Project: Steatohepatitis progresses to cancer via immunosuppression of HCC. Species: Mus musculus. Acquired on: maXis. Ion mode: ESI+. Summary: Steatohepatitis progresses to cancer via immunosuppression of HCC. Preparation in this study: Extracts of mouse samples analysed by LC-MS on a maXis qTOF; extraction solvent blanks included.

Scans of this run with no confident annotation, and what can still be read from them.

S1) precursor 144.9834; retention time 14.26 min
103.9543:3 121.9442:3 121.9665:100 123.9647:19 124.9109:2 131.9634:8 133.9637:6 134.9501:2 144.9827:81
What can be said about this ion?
Ion formula probably C5H2N2NaS+. This scan alone may not settle the call. Some main peaks are unassigned, so the spectrum may be mixed.

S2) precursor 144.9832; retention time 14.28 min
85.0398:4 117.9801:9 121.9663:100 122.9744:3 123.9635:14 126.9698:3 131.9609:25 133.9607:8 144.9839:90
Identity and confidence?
Reads as inorganic or metal-containing ion. Estimated probability 0.80.

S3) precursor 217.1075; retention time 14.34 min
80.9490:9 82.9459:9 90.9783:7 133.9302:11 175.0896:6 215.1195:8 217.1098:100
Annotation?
Reads as inorganic or metal-containing ion. This scan alone may not settle the call. Estimated probability 0.77.

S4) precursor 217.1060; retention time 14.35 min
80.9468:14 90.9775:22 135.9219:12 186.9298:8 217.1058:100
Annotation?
Reads as inorganic or metal-containing ion. This scan alone may not settle the call. Estimated probability 0.77.

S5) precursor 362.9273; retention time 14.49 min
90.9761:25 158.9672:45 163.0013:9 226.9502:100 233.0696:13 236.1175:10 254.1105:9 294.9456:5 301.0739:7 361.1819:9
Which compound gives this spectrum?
Reads as inorganic or metal-containing ion. Estimated probability 0.80.

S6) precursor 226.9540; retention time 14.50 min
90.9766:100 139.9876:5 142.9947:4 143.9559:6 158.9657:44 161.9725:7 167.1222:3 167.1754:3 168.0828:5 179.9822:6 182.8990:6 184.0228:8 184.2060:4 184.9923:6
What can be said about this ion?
Reads as salt cluster ion (C3H3O6Na4+). This scan alone may not settle the call. Estimated probability 0.95.

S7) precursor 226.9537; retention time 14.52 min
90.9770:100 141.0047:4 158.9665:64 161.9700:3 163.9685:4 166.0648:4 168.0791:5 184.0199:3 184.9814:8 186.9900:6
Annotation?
Reads as inorganic or metal-containing ion. Estimated probability 0.80.

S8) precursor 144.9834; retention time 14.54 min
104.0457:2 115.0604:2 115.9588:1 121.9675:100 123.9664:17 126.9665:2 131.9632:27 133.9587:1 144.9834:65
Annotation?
Ion formula probably C5H2N2NaS+. This scan alone may not settle the call. Some main peaks are unassigned, so the spectrum may be mixed.

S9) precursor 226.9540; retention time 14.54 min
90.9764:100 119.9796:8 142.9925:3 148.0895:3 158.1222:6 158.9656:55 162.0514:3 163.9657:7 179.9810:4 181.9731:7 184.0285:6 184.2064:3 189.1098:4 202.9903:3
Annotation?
Reads as salt cluster ion (C3H3O6Na4+). Estimated probability 0.97.

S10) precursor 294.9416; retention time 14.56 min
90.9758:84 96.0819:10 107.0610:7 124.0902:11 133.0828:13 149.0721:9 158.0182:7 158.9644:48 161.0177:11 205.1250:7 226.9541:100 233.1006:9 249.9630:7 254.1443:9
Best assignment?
Reads as inorganic or metal-containing ion. Estimated probability 0.80.

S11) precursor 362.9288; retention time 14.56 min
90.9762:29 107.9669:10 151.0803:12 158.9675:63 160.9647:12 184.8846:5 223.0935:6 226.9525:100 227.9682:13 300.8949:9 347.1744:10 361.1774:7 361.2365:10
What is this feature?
Reads as inorganic or metal-containing ion. Estimated probability 0.80.

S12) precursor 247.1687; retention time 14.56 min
121.1076:6 124.0866:100[C6H10N3+] 148.0868:13[C8H10N3+ (C4H9N3 lost)] 165.1105:5 188.1229:8 188.9975:7 189.1122:4 190.0969:4 203.1618:8 205.1124:9 208.1421:5 247.1691:23[C12H19N6+ (precursor)]
What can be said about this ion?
Ion formula probably C12H19N6+. Estimated probability 0.74.

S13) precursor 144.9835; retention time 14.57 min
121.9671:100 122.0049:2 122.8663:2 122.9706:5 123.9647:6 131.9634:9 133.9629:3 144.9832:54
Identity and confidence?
Ion formula probably C5H2N2NaS+. This scan alone may not settle the call. Some main peaks are unassigned, so the spectrum may be mixed.

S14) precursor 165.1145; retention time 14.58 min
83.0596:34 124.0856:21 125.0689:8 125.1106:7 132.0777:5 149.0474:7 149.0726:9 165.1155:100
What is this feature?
Ion formula probably C8H13N4+. This scan alone may not settle the call.

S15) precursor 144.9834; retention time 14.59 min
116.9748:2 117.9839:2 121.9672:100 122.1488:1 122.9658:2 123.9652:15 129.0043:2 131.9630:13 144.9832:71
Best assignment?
Ion formula probably C5H2N2NaS+. This scan alone may not settle the call. Some main peaks are unassigned, so the spectrum may be mixed.

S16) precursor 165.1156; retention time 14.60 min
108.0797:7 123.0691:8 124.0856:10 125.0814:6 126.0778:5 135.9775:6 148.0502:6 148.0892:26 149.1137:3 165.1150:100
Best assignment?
Losses from the precursor: NH3 to 148.0892, C3H6 to 123.0691. No formula scored well. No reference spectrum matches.

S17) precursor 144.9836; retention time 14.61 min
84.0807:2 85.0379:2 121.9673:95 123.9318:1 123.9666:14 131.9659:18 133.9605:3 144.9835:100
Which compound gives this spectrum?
Ion formula probably C5H2N2NaS+. This scan alone may not settle the call. Some main peaks are unassigned, so the spectrum may be mixed.

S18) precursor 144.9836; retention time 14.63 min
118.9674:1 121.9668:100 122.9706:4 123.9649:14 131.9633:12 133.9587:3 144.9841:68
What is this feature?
Ion formula probably C5H2N2NaS+. This scan alone may not settle the call. Some main peaks are unassigned, so the spectrum may be mixed.

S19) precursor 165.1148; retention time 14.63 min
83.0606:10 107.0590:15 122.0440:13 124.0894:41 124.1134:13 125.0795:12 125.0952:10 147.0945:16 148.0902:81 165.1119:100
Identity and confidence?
By mass alone: 124.1134 C8H14N+, 83.0606 C4H7N2+. No formula scored well. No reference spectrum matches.

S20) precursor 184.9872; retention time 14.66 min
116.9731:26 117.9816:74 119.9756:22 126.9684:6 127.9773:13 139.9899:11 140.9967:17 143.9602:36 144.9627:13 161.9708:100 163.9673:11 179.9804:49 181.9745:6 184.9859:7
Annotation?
Reads as inorganic or metal-containing ion. Estimated probability 0.80.

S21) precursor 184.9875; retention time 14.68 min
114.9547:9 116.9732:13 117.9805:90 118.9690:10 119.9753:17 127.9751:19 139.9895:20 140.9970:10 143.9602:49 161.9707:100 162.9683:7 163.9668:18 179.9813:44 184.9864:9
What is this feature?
Reads as inorganic or metal-containing ion. Estimated probability 0.80.

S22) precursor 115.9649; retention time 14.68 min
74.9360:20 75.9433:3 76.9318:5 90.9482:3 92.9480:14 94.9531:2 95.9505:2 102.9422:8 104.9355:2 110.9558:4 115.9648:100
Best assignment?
Reads as inorganic or metal-containing ion. Estimated probability 0.80.

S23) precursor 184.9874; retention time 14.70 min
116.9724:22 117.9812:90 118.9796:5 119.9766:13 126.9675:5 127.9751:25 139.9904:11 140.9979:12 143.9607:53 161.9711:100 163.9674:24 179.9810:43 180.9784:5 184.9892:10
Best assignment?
Reads as inorganic or metal-containing ion. Estimated probability 0.80.

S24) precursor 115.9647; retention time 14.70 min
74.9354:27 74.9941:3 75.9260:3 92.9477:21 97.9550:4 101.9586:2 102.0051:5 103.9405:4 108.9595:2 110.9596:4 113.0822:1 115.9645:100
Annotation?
Reads as inorganic or metal-containing ion. Estimated probability 0.80.

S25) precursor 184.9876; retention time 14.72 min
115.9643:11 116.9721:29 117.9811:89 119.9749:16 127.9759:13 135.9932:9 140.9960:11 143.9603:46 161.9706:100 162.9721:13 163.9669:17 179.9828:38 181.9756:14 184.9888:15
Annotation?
Reads as inorganic or metal-containing ion. Estimated probability 0.80.

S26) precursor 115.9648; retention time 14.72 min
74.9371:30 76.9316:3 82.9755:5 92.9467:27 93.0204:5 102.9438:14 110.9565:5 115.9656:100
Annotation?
Reads as inorganic or metal-containing ion. Estimated probability 0.80.

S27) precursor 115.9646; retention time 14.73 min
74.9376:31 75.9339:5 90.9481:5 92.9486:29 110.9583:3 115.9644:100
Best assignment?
Reads as inorganic or metal-containing ion. Estimated probability 0.80.

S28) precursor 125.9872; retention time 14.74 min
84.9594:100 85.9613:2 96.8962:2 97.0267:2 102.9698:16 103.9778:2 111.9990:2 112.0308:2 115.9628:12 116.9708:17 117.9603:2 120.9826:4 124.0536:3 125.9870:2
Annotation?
Reads as inorganic or metal-containing ion. Estimated probability 0.80.

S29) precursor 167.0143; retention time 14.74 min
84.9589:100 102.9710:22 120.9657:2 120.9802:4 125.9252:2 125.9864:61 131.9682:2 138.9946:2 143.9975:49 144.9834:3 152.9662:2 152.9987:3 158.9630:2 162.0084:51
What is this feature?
Reads as manganese adduct ion (MnC6H10NO+). Estimated probability 0.63.
